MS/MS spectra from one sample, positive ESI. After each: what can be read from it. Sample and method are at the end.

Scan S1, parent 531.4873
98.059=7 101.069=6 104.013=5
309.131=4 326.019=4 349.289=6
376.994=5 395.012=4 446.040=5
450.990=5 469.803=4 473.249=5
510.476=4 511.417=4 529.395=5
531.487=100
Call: Best ion formula, uncertain: C32H64N2NaO2+. This ion alone may not settle the call. Retention time: 9.7 min.

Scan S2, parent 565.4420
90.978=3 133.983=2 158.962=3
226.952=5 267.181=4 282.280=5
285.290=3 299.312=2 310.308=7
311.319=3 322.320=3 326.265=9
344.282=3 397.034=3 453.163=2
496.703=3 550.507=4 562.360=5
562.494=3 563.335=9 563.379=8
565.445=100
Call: Best ion formula, uncertain: C32H62NaO6+. This ion alone may not settle the call. Retention time: 9.7 min.

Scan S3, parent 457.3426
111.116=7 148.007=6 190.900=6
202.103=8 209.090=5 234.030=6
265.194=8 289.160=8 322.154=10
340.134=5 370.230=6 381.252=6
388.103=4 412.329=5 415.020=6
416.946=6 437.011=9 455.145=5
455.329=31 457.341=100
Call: Best ion formula, uncertain: C28H45N2O3+. This scan alone may not settle the call. Retention time: 9.7 min.

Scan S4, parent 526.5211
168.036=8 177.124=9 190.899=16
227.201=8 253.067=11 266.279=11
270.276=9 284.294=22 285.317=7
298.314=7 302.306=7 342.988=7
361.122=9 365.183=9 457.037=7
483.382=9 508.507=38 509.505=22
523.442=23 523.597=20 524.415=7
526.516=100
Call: A weak lead: Cer 33:0;O2, C33H67NO3, [M+H]+. Retention time: 9.7 min.

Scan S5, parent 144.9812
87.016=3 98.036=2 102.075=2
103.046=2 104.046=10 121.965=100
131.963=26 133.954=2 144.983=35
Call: Best ion formula, uncertain: C2H7ClO3P+. This scan alone may not settle the call. Much of the strong signal is not assigned to this ion. Retention time: 9.8 min.

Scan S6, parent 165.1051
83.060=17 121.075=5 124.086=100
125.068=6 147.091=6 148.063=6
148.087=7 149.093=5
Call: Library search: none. No formula scored well. Retention time: 9.8 min.

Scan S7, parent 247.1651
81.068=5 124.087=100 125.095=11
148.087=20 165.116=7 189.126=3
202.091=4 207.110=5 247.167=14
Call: Best ion formula, uncertain: C12H19N6+. Estimated probability 0.74. Retention time: 9.9 min.
Fragment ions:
- m/z 247.167 C12H19N6+ (precursor)
- m/z 148.087 C8H10N3+ (C4H9N3 lost)
- m/z 124.087 C6H10N3+

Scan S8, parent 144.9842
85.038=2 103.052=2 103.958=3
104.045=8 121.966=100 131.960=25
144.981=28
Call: Reads as inorganic or metal-containing ion. This scan alone may not settle the call. Estimated probability 0.54. Retention time: 9.9 min.

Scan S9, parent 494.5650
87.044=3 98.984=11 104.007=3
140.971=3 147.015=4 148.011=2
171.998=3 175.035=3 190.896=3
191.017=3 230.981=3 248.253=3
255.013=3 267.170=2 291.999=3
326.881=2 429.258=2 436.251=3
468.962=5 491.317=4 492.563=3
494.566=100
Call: Best ion formula, uncertain: C34H72N+. This scan alone may not settle the call. Retention time: 10.0 min.

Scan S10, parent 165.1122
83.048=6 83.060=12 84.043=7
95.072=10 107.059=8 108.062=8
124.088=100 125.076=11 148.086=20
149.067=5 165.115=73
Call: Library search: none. No formula scored well. Losses from the precursor: NH3 to 148.086. Low-mass fragments fit 83.060 C4H7N2+. Retention time: 10.1 min.

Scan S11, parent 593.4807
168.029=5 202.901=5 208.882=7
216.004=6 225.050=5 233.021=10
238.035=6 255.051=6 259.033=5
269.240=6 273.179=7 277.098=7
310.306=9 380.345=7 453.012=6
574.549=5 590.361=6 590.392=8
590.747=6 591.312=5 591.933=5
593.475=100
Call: Best ion formula, uncertain: C36H65O6+. This scan alone may not settle the call. Retention time: 10.2 min.

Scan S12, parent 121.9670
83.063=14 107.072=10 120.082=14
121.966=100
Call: Reads as inorganic or metal-containing ion. This scan alone may not settle the call. Estimated probability 0.52. Retention time: 10.2 min.

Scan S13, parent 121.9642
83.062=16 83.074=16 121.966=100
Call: Reads as inorganic or metal-containing ion. This scan alone may not settle the call. Estimated probability 0.66. Retention time: 10.3 min.

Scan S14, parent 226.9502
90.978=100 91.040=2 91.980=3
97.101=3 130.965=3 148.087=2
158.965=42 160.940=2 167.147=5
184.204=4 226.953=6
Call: Probably not a sample metabolite as such: salt cluster ion, C3H3O6Na4+. This scan alone may not settle the call. Estimated probability 0.95. Retention time: 10.3 min.

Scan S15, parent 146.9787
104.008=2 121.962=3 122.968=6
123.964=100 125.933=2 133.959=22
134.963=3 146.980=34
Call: Reads as inorganic or metal-containing ion. Estimated probability 0.80. Retention time: 10.3 min.

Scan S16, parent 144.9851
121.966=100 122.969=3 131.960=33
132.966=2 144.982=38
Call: Reads as inorganic or metal-containing ion. This scan alone may not settle the call. Estimated probability 0.62. Retention time: 10.3 min.

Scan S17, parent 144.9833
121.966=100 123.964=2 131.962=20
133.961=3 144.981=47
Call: Best ion formula, uncertain: C5H2N2NaS+. This scan alone may not settle the call. Much of the strong signal is not assigned to this ion. Retention time: 10.3 min.

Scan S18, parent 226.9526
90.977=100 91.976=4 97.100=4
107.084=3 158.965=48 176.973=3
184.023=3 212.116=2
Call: Probably not a sample metabolite as such: salt cluster ion, C3H3O6Na4+. This scan alone may not settle the call. Estimated probability 0.95. Retention time: 10.4 min.

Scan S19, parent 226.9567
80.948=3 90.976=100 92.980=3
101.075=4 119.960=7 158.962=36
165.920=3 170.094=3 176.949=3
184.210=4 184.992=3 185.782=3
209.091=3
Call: Reads as inorganic or metal-containing ion. This scan alone may not settle the call. Estimated probability 0.76. Retention time: 10.4 min.

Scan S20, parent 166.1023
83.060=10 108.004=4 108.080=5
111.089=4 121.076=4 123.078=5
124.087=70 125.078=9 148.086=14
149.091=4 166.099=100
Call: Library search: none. No formula scored well. Retention time: 10.4 min.

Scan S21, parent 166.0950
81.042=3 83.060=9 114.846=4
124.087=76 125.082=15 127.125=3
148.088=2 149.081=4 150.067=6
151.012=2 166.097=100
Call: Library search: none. No formula scored well. Low-mass fragments fit 125.082 C5H9N4+, 83.060 C4H7N2+. Retention time: 10.4 min.

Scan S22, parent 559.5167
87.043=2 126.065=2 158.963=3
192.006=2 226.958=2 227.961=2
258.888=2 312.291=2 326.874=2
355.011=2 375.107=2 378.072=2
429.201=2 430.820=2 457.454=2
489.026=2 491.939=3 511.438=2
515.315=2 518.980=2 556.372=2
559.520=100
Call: Best ion formula, uncertain: C34H68N2NaO2+. This ion alone may not settle the call. Retention time: 10.4 min.

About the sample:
Source: Homo sapiens
Mass spectrometer: maXis
Study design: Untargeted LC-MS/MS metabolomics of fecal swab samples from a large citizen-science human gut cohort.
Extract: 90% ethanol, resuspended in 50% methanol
Clinical group: healthy
Material: feces
Project: AmericanGut3K dataset
